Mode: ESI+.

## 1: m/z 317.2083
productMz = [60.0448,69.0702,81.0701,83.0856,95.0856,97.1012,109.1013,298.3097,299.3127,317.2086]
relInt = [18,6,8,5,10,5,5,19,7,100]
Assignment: Ion formula probably C18H30NaO3+. Estimated probability 0.59. Eluted at 5.3 min.
Peaks:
m/z 317.2086 C18H30NaO3+ (precursor)
m/z 109.1013 C8H13+
m/z 97.1012 C7H13+
m/z 95.0856 C7H11+
m/z 83.0856 C6H11+
m/z 81.0701 C6H9+
m/z 69.0702 C5H9+

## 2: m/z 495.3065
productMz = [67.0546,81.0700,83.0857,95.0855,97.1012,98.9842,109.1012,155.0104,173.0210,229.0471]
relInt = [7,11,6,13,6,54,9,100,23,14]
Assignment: C24H48O8P+; most likely C24H47O8P as [M+H]+. No structure assigned. Likely class: Glycerophospholipids. Estimated probability 0.99. Eluted at 5.3 min.
Peaks:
m/z 229.0471 C6H14O7P+
m/z 173.0210 C3H10O6P+
m/z 155.0104 C3H8O5P+
m/z 109.1012 C8H13+
m/z 98.9842 H4O4P+
m/z 97.1012 C7H13+
m/z 95.0855 C7H11+
m/z 83.0857 C6H11+
m/z 81.0700 C6H9+
m/z 67.0546 C5H7+

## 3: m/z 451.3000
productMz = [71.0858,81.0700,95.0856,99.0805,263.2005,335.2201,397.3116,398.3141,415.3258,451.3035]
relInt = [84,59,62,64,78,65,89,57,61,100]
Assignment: Ion formula probably C24H44NaO6+. Estimated probability 0.50. Eluted at 5.3 min.
Peaks:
m/z 451.3035 C24H44NaO6+ (precursor)
m/z 335.2201 C18H32NaO4+
m/z 263.2005 C17H27O2+
m/z 99.0805 C6H11O+
m/z 95.0856 C7H11+
m/z 81.0700 C6H9+
m/z 71.0858 C5H11+

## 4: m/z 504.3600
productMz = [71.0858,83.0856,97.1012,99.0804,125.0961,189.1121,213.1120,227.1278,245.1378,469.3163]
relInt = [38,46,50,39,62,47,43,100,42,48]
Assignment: Small ions: 97.1012 C7H13+, 83.0856 C6H11+, 71.0858 C5H11+. Eluted at 5.2 min.

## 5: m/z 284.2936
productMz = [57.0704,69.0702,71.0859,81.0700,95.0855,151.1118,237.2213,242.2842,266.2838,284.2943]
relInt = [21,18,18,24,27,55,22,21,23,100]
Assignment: The ion is C18H38NO+. Estimated probability 0.96. Eluted at 5.3 min.
Peaks:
m/z 284.2943 C18H38NO+ (precursor)
m/z 266.2838 C18H36N+
m/z 242.2842 C16H36N+
m/z 95.0855 C7H11+
m/z 81.0700 C6H9+
m/z 71.0859 C5H11+
m/z 69.0702 C5H9+
m/z 57.0704 C4H9+
Chance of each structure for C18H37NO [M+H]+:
2-aminooctadec-3-en-1-ol, CCCCCCCCCCCCCCC=CC(N)CO (0.07)
1-aminooctadec-3-en-2-ol, CCCCCCCCCCCCCCC=CC(O)CN (0.03)
none of these (0.90)

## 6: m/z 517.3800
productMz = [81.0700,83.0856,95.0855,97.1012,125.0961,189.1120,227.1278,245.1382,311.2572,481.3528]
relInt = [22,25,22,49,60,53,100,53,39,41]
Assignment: Small ions: 97.1012 C7H13+, 95.0855 C7H11+, 83.0856 C6H11+, 81.0700 C6H9+. Eluted at 5.3 min.

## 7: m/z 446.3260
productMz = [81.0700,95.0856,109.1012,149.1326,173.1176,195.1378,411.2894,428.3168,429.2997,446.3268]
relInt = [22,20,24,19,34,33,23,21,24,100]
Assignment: The ion is C27H44NO4+. This scan alone may not settle the call. Estimated probability 0.98. Eluted at 5.2 min.
Peaks:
m/z 446.3268 C27H44NO4+ (precursor)
m/z 429.2997 C27H41O4+
m/z 428.3168 C27H42NO3+
m/z 411.2894 C27H39O3+
m/z 195.1378 C12H19O2+
m/z 173.1176 C9H17O3+
m/z 149.1326 C11H17+
m/z 109.1012 C8H13+
m/z 95.0856 C7H11+
m/z 81.0700 C6H9+

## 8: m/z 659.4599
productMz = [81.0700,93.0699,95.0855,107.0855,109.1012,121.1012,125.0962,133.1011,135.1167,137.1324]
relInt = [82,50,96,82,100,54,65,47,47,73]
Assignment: Small ions: 137.1324 C10H17+, 135.1167 C10H15+, 133.1011 C10H13+, 109.1012 C8H13+, 107.0855 C8H11+, 95.0855 C7H11+, 93.0699 C7H9+, 81.0700 C6H9+. Eluted at 5.2 min.

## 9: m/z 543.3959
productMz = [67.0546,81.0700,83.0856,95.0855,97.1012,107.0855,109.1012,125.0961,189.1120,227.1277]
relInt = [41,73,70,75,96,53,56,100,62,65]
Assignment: Small ions: 109.1012 C8H13+, 107.0855 C8H11+, 97.1012 C7H13+, 95.0855 C7H11+, 83.0856 C6H11+, 81.0700 C6H9+, 67.0546 C5H7+. Eluted at 5.2 min.

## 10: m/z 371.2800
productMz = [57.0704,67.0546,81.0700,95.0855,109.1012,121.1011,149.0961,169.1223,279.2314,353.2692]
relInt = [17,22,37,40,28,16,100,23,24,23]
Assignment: A weak lead: MG 18:2;O, C21H38O5, [M+H]+. This scan alone may not settle the call. Estimated probability 0.51. Eluted at 5.2 min.
Peaks:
m/z 353.2692 C21H37O4+
m/z 279.2314 C18H31O2+
m/z 169.1223 C10H17O2+
m/z 149.0961 C10H13O+
m/z 109.1012 C8H13+
m/z 95.0855 C7H11+
m/z 81.0700 C6H9+
m/z 67.0546 C5H7+
m/z 57.0704 C4H9+

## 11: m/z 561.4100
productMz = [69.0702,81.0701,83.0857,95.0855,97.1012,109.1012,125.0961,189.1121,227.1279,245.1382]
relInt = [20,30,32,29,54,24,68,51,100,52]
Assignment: Small ions: 109.1012 C8H13+, 97.1012 C7H13+, 95.0855 C7H11+, 83.0857 C6H11+, 81.0701 C6H9+, 69.0702 C5H9+. Tentative formulas, best first: C29H57N2O8+ (96% of fragment height); C34H57O6+ (96% of fragment height). Eluted at 5.2 min.

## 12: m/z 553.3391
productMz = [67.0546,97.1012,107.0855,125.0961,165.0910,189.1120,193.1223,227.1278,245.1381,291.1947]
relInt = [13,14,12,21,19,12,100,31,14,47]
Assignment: Small ions: 107.0855 C8H11+, 97.1012 C7H13+, 67.0546 C5H7+. Tentative formulas, best first: C30H49O9+ (100% of fragment height). Eluted at 5.3 min.

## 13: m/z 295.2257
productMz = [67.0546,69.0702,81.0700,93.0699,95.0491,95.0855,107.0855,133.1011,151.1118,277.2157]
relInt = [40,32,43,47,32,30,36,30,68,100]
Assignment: C18H31O3+; most likely C18H30O3 as [M+H]+. No structure assigned. Likely class: Fatty Acyls. Estimated probability 0.99. Eluted at 5.3 min.
Peaks:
m/z 277.2157 C18H29O2+
m/z 151.1118 C10H15O+
m/z 133.1011 C10H13+
m/z 107.0855 C8H11+
m/z 95.0855 C7H11+
m/z 95.0491 C6H7O+
m/z 93.0699 C7H9+
m/z 81.0700 C6H9+
m/z 69.0702 C5H9+
m/z 67.0546 C5H7+

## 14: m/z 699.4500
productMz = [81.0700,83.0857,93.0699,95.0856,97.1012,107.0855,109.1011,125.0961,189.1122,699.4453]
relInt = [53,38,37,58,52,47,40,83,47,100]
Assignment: Small ions: 109.1011 C8H13+, 107.0855 C8H11+, 97.1012 C7H13+, 95.0856 C7H11+, 93.0699 C7H9+, 83.0857 C6H11+, 81.0700 C6H9+. Eluted at 5.2 min.

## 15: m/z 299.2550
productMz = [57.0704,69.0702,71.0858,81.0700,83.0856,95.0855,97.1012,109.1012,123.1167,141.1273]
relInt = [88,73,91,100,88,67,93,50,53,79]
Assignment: C18H35O3+; most likely C18H34O3 as [M+H]+. No structure assigned. Likely class: Fatty Acyls. Estimated probability 0.83. Eluted at 5.3 min.
Peaks:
m/z 141.1273 C9H17O+
m/z 123.1167 C9H15+
m/z 109.1012 C8H13+
m/z 97.1012 C7H13+
m/z 95.0855 C7H11+
m/z 83.0856 C6H11+
m/z 81.0700 C6H9+
m/z 71.0858 C5H11+
m/z 69.0702 C5H9+
m/z 57.0704 C4H9+
Chance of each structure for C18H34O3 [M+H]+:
9-Oxooctadecanoic acid, CCCCCCCCCC(=O)CCCCCCCC(=O)O (0.46)
10-Oxooctadecanoic acid, CCCCCCCCC(=O)CCCCCCCCC(=O)O (0.05)
FA 18:1+1O, CCCCCCCCC1OC1CCCCCCCC(=O)O (0.04)
none of these (0.45)

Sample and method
Organism: Homo sapiens
MS platform: Q Exactive
Preparation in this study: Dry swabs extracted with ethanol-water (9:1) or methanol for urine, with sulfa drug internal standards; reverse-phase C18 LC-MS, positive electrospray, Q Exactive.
Extract: ethanol-water (9:1)
Method: C18 positive ESI, Q Exactive
Clinical group: healthy
Material: feces
Dataset: Amerindians UrbanizationGradient
